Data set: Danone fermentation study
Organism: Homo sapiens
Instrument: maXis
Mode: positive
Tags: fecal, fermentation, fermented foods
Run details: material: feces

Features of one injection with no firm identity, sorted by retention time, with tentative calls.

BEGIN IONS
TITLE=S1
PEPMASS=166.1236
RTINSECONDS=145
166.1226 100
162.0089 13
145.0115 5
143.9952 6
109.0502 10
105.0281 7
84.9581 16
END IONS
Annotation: Best ion formula, uncertain: C10H16NO+. This scan alone may not settle the call.

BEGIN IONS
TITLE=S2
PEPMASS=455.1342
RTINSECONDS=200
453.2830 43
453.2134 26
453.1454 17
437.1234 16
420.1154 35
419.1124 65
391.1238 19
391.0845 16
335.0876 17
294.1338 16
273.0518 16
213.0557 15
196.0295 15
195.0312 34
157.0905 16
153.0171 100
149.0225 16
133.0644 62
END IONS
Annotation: Mass differences fit H2O to 437.1234, 2 H2O to 419.1124.

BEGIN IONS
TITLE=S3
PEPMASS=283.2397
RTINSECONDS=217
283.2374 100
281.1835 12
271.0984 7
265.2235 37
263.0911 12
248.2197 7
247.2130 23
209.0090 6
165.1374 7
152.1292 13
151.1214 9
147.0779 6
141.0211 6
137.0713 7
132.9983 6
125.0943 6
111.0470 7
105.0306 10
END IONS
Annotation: Best ion formula, uncertain: C16H31N2O2+. This scan alone may not settle the call.

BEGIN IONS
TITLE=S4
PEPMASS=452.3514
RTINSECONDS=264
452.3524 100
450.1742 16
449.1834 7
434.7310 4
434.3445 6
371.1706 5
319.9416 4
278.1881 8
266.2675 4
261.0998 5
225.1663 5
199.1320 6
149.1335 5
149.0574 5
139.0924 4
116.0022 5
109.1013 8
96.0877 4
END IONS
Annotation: Fragments with one fitting formula: 109.1013 C8H13+.

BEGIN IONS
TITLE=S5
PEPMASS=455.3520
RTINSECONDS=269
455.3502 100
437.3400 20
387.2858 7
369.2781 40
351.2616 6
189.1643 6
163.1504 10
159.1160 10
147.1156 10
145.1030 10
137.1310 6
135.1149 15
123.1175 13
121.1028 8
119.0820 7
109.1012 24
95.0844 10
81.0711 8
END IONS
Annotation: Composition C30H47O3+; not identified further.

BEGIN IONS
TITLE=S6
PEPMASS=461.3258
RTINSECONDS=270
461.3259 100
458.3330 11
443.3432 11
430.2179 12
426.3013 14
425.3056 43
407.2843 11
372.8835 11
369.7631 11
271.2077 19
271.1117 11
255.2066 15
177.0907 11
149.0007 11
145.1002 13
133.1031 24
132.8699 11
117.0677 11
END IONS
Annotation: Best ion formula, uncertain: C28H45O5+.

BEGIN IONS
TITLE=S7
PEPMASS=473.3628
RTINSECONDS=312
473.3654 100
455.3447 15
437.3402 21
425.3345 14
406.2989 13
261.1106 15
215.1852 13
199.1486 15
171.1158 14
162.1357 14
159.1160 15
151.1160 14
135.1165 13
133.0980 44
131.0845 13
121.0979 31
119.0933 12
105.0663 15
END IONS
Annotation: Mass differences fit 2 H2O to 437.3402. Fragments with one fitting formula: 171.1158 C13H15+, 159.1160 C12H15+, 135.1165 C10H15+, 131.0845 C10H11+.

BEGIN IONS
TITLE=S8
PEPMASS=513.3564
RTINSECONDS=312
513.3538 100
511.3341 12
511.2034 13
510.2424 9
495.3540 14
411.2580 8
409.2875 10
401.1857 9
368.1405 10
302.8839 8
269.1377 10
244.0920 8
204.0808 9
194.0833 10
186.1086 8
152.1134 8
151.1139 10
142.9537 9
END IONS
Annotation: Best ion formula, uncertain: C32H49O5+.

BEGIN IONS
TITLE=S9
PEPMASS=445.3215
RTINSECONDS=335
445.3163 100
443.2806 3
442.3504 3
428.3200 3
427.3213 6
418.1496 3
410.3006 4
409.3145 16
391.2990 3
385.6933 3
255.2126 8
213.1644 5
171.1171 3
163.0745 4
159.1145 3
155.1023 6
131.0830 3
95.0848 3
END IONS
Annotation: Fragments with one fitting formula: 171.1171 C13H15+, 95.0848 C7H11+.

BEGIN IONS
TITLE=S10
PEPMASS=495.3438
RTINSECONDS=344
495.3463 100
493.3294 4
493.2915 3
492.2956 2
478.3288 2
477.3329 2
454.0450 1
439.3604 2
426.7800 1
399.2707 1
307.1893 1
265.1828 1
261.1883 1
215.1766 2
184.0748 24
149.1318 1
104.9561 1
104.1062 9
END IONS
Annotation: Fragments with one fitting formula: 149.1318 C11H17+, 104.1062 C5H14NO+. Formula candidates: C27H47N2O6+ (55% of fragment height).

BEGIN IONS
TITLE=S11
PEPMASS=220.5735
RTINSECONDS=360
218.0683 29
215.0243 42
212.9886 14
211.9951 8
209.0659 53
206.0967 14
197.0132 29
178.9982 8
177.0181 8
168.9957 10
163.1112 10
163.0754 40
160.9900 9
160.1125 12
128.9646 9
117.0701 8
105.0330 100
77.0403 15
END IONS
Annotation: Unassigned.

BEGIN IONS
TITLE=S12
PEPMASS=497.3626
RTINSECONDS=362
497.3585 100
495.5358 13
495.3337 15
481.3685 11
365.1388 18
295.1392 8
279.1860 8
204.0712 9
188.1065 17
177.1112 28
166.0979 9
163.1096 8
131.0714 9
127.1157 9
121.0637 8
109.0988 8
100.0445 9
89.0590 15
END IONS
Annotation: Fragments with one fitting formula: 89.0590 C4H9O2+.
